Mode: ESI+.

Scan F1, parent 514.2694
strong (>30%): 242.1169 [C15H16NO2+] 256.1330 [C16H18NO2+]
medium (5-30%): 198.1277 [C14H16N+] 212.1436 [C15H18N+] 213.1387 [C14H17N2+] 214.1226 [C14H16NO+] 273.1598 [C16H21N2O2+]
weak (<5%): 238.1221 257.1347
Annotation?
Tentative composition C31H36N3O4+. (p = 0.90). Eluted at 11.8 min.

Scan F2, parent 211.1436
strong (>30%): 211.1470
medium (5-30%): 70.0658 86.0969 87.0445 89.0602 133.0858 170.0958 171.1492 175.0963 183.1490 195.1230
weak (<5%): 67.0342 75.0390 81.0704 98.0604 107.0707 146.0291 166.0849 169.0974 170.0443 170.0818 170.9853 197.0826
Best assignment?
Mass differences fit CO to 183.1490, C3H6 to 169.0974. By mass alone: 98.0604 C5H8NO+, 89.0602 C4H9O2+, 87.0445 C4H7O2+, 86.0969 C5H12N+, 81.0704 C6H9+, 70.0658 C4H8N+. Commonly read as 89.0602 (polyethylene glycol unit), 86.0969 (leucine or isoleucine immonium), 70.0658 (proline immonium), though other structures fit. No formula scored well. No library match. Eluted at 11.8 min.

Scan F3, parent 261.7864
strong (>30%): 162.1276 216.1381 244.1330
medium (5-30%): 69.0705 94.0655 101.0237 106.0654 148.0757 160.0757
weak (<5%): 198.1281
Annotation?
No formula scored well. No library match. Eluted at 11.8 min.

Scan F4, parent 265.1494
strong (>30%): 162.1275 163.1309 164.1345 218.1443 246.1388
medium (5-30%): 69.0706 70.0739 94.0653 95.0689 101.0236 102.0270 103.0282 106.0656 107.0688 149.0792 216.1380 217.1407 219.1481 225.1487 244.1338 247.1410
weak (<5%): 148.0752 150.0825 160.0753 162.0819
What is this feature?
By mass alone: 162.1275 C11H16N+, 106.0656 C7H8N+, 94.0653 C6H8N+, 69.0706 C5H9+. No formula scored well. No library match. Eluted at 11.8 min.

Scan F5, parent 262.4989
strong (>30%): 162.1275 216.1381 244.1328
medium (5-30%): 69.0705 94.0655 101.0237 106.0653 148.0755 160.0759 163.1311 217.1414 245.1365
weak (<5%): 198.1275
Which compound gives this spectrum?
No formula scored well. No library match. Eluted at 11.8 min.

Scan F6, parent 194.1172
strong (>30%): 89.0601 133.0860 194.1173 [C11H16NO2+ precursor]
medium (5-30%): 59.0500 [C3H7O+] 70.9592 87.0443 [C4H7O2+] 94.0653 [C6H8N+] 107.0703 130.0169 130.0858 [C6H12NO2+] 135.0442 [C8H7O2+] 135.0805 [C9H11O+] 148.0755 [C9H10NO+] 151.0962 153.0322 176.0702
weak (<5%): 58.0657 [C3H8N+] 70.9632 152.0704 [C8H10NO2+] 153.0649 153.1022
Best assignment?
Ion C11H16NO2+, likely [M+H]+ of C11H15NO2; structure open. (p = 0.87). Eluted at 11.8 min.

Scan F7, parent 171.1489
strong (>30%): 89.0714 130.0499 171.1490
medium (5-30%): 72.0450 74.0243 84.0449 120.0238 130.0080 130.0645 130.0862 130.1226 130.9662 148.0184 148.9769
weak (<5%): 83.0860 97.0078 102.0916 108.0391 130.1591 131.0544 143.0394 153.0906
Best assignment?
Tentative composition C9H19N2O+. May be an in-source fragment. Eluted at 11.8 min.

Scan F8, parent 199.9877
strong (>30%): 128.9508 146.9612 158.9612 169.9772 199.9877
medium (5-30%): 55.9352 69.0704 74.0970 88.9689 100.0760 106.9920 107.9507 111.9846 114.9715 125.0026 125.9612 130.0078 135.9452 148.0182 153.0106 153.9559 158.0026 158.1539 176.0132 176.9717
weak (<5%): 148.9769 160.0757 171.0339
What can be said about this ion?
Reads as iron adduct ion (FeC5H8N2O3+). (p = 0.93). Eluted at 11.8 min.

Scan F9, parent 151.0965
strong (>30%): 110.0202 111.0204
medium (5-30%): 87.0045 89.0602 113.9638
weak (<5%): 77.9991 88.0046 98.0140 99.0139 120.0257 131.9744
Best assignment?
Tentative composition C6H15O4+. Some main peaks are unassigned, so the spectrum may be mixed. Eluted at 11.9 min.

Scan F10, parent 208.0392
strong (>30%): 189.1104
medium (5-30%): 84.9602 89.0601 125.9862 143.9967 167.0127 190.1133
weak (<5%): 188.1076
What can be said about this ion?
Reads as calcium adduct ion (CaC7H10N3O2+). (p = 0.59). Eluted at 11.9 min.

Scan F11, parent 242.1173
strong (>30%): 69.0705 [C5H9+] 202.1226 242.1174 [C15H16NO2+ precursor]
medium (5-30%): 134.0600 [C8H8NO+] 146.0598 [C9H8NO+] 158.0596 [C10H8NO+] 174.1274 200.1070 [C13H14NO+] 214.1229 [C14H16NO+]
Identity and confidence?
Tentative composition C15H16NO2+. (p = 0.85). Eluted at 11.9 min.

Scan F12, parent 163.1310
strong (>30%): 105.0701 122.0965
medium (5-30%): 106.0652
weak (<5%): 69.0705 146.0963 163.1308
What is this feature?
Ion C11H16N+, likely [M+H]+ of C11H15N; structure open. What was isolated is the M+1 isotope of that ion. (p = 0.71). Eluted at 11.9 min.

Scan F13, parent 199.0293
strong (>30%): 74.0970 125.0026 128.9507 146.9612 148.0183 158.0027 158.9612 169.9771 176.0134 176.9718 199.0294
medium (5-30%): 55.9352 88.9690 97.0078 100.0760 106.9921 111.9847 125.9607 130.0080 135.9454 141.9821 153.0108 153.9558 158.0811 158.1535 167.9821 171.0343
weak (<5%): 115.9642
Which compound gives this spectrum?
Reads as iron adduct ion (FeC7H13NO2+). (p = 0.97). Eluted at 11.9 min.

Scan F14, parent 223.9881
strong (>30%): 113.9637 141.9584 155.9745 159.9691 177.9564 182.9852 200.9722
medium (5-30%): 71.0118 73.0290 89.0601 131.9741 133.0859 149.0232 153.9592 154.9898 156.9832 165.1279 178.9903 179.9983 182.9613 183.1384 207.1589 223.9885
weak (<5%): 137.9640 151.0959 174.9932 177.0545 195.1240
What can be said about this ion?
Likely inorganic or metal-containing ion. (p = 0.80). Eluted at 11.9 min.

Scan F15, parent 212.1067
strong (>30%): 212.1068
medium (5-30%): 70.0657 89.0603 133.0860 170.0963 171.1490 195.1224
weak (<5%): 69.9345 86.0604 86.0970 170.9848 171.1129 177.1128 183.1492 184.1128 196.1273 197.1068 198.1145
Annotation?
Tentative composition C14H14NO+. May be an in-source fragment. Eluted at 11.9 min.

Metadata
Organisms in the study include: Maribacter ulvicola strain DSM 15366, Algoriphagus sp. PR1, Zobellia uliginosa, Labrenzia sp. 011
Medium: marine broth
Extract: SPE with methanol steps (20, 50, 100%)
Project: SPE extracts of four marine bacteria cultured in marine broth
